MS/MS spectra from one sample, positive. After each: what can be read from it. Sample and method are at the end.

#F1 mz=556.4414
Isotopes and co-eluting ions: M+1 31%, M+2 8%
89.060	999	C4H9O2+
133.085	751	C6H13O3+
177.112	224	C8H17O4+
251.015	100
371.229	132
442.248	124
-> [M+NH4]+ of C28H58O9; probably Octaethylene glycol monododecyl ether, CCCCCCCCCCCCOCCOCCOCCOCCOCCOCCOCCOCCO or a near isomer. Likely class: Organooxygen compounds. Estimated probability 0.74. It comes off at 1562 s. CE 30.
Structure candidates for C28H58O9 [M+NH4]+, most likely first: Octaethylene glycol monododecyl ether, CCCCCCCCCCCCOCCOCCOCCOCCOCCOCCOCCOCCO, p=74% | other, p=26%

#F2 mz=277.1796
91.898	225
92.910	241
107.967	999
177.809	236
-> Ion formula probably C17H25O3+. This ion alone may not settle the call. Some main peaks are unassigned, so the spectrum may be mixed. The spectrum may be mixed. It comes off at 1565 s. CE 30.

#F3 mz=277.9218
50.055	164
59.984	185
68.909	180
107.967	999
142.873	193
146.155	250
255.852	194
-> Likely inorganic or metal-containing ion. Estimated probability 0.65. The spectrum may be mixed. It comes off at 1569 s. CE 30.

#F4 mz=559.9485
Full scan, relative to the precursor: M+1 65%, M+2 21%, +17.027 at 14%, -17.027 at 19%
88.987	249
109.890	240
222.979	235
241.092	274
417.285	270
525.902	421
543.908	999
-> Likely inorganic or metal-containing ion. Estimated probability 0.65. It comes off at 1572 s. CE 30.

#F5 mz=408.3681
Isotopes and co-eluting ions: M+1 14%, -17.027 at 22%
89.059	778
93.883	793
195.122	999	C8H19O5+
326.281	846
375.255	915
-> Ion formula probably C22H50NO5+. Estimated probability 0.56. It comes off at 1574 s. CE 30.
Structure candidates for C22H46O5 [M+NH4]+, most likely first: 2-[2-[2-(2-tetradecoxyethoxy)ethoxy]ethoxy]ethanol, CCCCCCCCCCCCCCOCCOCCOCCOCCO, p=44% | other, p=56%

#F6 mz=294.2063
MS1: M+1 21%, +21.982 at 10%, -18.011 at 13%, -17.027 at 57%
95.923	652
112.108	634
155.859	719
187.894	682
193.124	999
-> Ion formula probably C17H28NO3+. Some main peaks are unassigned, so the spectrum may be mixed. It comes off at 1575 s. CE 30.

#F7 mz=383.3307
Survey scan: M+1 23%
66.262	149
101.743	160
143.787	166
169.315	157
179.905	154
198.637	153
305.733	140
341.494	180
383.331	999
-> Ion formula probably C27H43O+. A better scan would help confirm this. Some main peaks are unassigned, so the spectrum may be mixed. It comes off at 1576 s. CE 30.

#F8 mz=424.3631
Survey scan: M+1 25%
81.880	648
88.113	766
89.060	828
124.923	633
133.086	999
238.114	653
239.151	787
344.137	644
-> Ion formula probably C22H50NO6+. It comes off at 1576 s. CE 30.

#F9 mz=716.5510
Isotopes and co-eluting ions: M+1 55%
89.060	834	C4H9O2+
95.361	286
100.701	322
124.269	293
133.086	999	C6H13O3+
154.358	317
379.482	293
-> Ion formula probably C36H78NO12+. Estimated probability 0.65. It comes off at 1577 s. CE 30.

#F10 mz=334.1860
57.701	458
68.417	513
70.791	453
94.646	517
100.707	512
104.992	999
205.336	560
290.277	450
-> Ion formula C15H28NO7+; adduct and structure open. A better scan would help confirm this. Some main peaks are unassigned, so the spectrum may be mixed. The spectrum may be mixed. It comes off at 1577 s. CE 30.

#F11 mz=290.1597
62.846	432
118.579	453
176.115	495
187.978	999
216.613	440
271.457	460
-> Ion formula probably C13H24NO6+. A better scan would help confirm this. Some main peaks are unassigned, so the spectrum may be mixed. The spectrum may be mixed. It comes off at 1577 s. CE 30.

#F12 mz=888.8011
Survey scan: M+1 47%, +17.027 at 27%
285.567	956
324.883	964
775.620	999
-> Ion formula C56H106NO6+; adduct and structure open. A better scan would help confirm this. Some main peaks are unassigned, so the spectrum may be mixed. It comes off at 1577 s. CE 30.

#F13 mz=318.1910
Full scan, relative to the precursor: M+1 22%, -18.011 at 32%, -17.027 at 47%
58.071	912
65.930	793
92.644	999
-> Ion formula probably C15H28NO6+. A better scan would help confirm this. Some main peaks are unassigned, so the spectrum may be mixed. It comes off at 1577 s. CE 30.

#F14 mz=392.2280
57.070	104	C4H9+
58.073	32
71.085	130	C5H11+
88.112	52
142.917	26
149.023	999	C8H5O3+
150.026	455
167.033	128	C8H7O4+
168.038	57
176.885	28
388.717	28
-> Ion formula probably C18H34NO8+. The call may need more than this one scan. Estimated probability 0.58. The spectrum may be mixed. It comes off at 1578 s. CE 30.

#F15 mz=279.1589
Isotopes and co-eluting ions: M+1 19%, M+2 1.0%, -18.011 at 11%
53.263	105
70.734	108
105.474	117
149.023	999	C8H5O3+
160.990	111
-> Ion formula C16H23O4+; adduct and structure open. Likely class: Benzene and substituted derivatives. A better scan would help confirm this. Estimated probability 0.98. It comes off at 1578 s. CE 30.
Structure candidates for C16H22O4 [M+H]+, most likely first: Dibutyl phthalate, CCCCOC(=O)c1ccccc1C(=O)OCCCC, p=23% | Diisobutyl phthalate, CC(C)COC(=O)c1ccccc1C(=O)OCC(C)C, p=4% | Octyl hydrogen phthalate, CCCCCCCCOC(=O)c1ccccc1C(=O)O, p=4% | other, p=69%

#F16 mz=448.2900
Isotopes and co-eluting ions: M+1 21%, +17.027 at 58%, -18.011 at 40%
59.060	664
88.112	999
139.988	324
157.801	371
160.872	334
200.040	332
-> Ion formula C22H42NO8+; adduct and structure open. A better scan would help confirm this. Some main peaks are unassigned, so the spectrum may be mixed. It comes off at 1578 s. CE 30.

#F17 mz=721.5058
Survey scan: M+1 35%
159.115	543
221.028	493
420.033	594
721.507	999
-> Ion formula probably C36H74NaO12+. This ion alone may not settle the call. It comes off at 1578 s. CE 30.

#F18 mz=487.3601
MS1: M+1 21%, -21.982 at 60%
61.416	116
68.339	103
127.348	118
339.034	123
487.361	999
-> Ion formula C25H52NaO7+; adduct and structure open. This ion alone may not settle the call. It comes off at 1579 s. CE 30.

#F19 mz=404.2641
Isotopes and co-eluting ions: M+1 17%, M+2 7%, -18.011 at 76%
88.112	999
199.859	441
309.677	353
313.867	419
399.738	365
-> Ion formula probably C20H38NO7+. This ion alone may not settle the call. Some main peaks are unassigned, so the spectrum may be mixed. It comes off at 1579 s. CE 30.

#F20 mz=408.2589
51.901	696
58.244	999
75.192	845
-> Ion formula probably C19H38NO8+. A better scan would help confirm this. Some main peaks are unassigned, so the spectrum may be mixed. The spectrum may be mixed. It comes off at 1579 s. CE 30.

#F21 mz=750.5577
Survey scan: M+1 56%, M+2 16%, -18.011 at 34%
87.044	36
88.112	999	C5H14N+
89.060	32
133.086	23
184.072	37
-> Ion formula probably C36H80NO14+. This ion alone may not settle the call. Estimated probability 0.55. It comes off at 1580 s. CE 30.

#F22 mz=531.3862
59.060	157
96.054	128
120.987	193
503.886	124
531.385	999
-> Ion formula C27H56NaO8+; adduct and structure open. This ion alone may not settle the call. The spectrum may be mixed. It comes off at 1580 s. CE 30.

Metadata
Sample origin: Caenorhabditis elegans
Instrument: Thermo Orbitrap ID-X Tribrid
Sample metadata: time: day 1 adult; method: positive mode lipidomics, C18; material: whole worms (day 1 adults); genotype: wild type; medium: NGM plates with OP50, 51 mM NaCl; chromatography: Reversed phase; Thermo Accucore Vanquish C18+ UHPLC (100 x 2.1mm, 1.5um)
Dataset: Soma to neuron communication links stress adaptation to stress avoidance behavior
